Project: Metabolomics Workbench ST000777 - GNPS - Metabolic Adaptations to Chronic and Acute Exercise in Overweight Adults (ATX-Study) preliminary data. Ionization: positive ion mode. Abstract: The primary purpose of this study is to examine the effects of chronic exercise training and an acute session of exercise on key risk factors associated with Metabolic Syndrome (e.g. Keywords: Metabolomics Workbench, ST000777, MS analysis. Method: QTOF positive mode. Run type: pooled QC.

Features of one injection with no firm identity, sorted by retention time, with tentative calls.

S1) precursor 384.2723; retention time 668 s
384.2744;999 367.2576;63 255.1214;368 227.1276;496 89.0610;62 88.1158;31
Ion formula probably C21H38NO5+. This scan alone may not settle the call.
Assigned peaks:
  227.1276 C12H19O4+
  255.1214 C13H19O5+
  384.2744 C21H38NO5+ precursor

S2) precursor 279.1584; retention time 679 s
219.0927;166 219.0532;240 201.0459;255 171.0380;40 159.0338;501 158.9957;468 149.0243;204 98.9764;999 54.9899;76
Reads as calcium adduct ion (CaC10H27N2O4+).

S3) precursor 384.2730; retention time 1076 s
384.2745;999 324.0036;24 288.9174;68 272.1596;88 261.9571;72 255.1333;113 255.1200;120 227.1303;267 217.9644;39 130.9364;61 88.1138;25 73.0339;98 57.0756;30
Ion formula probably C21H38NO5+. This scan alone may not settle the call.

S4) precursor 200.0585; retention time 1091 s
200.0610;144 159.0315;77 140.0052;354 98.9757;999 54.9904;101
Reads as calcium adduct ion (CaC7H14NO3+).

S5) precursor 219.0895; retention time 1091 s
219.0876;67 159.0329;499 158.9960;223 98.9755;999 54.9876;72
Likely metal adduct ion.

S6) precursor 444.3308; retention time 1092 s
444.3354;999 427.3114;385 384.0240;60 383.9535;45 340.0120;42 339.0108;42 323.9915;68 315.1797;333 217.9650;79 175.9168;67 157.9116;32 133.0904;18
Ion formula C24H46NO6+; adduct and structure open. This scan alone may not settle the call.
